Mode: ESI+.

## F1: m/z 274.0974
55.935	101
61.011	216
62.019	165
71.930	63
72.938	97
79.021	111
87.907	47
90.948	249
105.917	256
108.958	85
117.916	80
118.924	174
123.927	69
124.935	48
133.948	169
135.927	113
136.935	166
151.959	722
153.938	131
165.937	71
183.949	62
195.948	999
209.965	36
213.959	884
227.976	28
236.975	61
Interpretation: Likely inorganic or metal-containing ion.

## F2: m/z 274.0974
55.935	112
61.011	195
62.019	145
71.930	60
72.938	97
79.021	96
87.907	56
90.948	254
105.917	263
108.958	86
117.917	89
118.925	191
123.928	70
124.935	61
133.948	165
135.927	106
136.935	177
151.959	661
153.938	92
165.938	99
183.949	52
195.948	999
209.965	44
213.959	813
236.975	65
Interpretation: Likely inorganic or metal-containing ion.

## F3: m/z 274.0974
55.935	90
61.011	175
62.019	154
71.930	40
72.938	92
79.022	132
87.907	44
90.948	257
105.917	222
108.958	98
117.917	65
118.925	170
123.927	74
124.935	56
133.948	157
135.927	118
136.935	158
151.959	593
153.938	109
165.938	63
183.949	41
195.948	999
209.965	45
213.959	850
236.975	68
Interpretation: Likely inorganic or metal-containing ion.

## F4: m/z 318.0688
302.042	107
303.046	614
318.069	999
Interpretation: Composition C16H13O7+; not identified further. What was isolated is the M+1 isotope of that ion.

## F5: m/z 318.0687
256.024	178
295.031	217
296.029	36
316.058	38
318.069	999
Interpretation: Composition C16H13O7+; not identified further. What was isolated is the M+1 isotope of that ion.

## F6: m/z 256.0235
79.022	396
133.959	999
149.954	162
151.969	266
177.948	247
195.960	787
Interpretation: Likely inorganic or metal-containing ion.

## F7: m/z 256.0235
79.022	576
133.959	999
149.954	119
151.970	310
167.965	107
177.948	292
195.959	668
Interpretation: Likely inorganic or metal-containing ion.

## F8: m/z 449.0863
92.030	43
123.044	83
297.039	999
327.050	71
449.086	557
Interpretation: [M+H]+ of C24H16O9, probably Mururin A, O=c1cc2oc3cc4c(c5oc(O)cc(c2cc1O)c35)CC(O)C(c1ccc(O)c(O)c1)O4. Likely class: Flavonoids.
Peaks:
123.044: C7H7O2+
297.039: C16H9O6+ (loss of C8H8O3)
327.050: C17H11O7+ (loss of C7H6O2)
449.086: precursor
Chance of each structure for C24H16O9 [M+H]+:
Mururin A, O=c1cc2oc3cc4c(c5oc(O)cc(c2cc1O)c35)CC(O)C(c1ccc(O)c(O)c1)O4, p=78%
other, p=22%

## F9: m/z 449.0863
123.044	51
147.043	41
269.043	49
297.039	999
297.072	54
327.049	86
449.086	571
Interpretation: [M+H]+ of C24H16O9, probably Mururin A, O=c1cc2oc3cc4c(c5oc(O)cc(c2cc1O)c35)CC(O)C(c1ccc(O)c(O)c1)O4.
Peaks:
123.044: C7H7O2+
147.043: C9H7O2+
297.039: C16H9O6+ (loss of C8H8O3)
327.049: C17H11O7+ (loss of C7H6O2)
449.086: precursor
Chance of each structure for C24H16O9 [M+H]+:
Mururin A, O=c1cc2oc3cc4c(c5oc(O)cc(c2cc1O)c35)CC(O)C(c1ccc(O)c(O)c1)O4, p=77%
other, p=23%

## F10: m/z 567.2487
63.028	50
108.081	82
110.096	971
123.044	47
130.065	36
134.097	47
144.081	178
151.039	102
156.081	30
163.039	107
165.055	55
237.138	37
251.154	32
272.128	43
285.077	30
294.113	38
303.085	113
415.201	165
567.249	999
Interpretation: Ion formula probably C34H35N2O6+.
Peaks:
108.081: C7H10N+
110.096: C7H12N+
123.044: C7H7O2+
134.097: C9H12N+
144.081: C10H10N+
151.039: C8H7O3+
163.039: C9H7O3+
165.055: C9H9O3+
272.128: C16H18NO3+
415.201: C26H27N2O3+ (loss of C8H8O3)
567.249: precursor

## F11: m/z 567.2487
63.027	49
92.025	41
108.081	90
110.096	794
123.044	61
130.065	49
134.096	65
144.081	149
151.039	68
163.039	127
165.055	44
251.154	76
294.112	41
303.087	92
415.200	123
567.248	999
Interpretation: Ion formula probably C34H35N2O6+.
Peaks:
108.081: C7H10N+
110.096: C7H12N+
123.044: C7H7O2+
130.065: C9H8N+
134.096: C9H12N+
144.081: C10H10N+
151.039: C8H7O3+
163.039: C9H7O3+
165.055: C9H9O3+
251.154: C17H19N2+
294.112: C18H16NO3+
303.087: C16H15O6+
415.200: C26H27N2O3+ (loss of C8H8O3)
567.248: precursor

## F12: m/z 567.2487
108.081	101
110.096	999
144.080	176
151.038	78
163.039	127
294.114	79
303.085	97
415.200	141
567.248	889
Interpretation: Ion formula probably C34H35N2O6+.
Peaks:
108.081: C7H10N+
110.096: C7H12N+
144.080: C10H10N+
151.038: C8H7O3+
163.039: C9H7O3+
415.200: C23H29NO6+•
567.248: precursor

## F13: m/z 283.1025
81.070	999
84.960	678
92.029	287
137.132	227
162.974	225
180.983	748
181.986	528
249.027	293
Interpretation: By mass alone: 81.070 C6H9+.

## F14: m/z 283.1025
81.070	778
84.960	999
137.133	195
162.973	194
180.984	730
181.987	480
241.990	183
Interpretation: By mass alone: 81.070 C6H9+.

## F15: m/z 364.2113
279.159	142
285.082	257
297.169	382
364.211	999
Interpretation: Composition C20H30NO5+; not identified further. A better scan would help confirm this.
Peaks:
279.159: C16H23O4+ (loss of C4H7NO)
297.169: C16H25O5+ (loss of C4H5N)
364.211: precursor
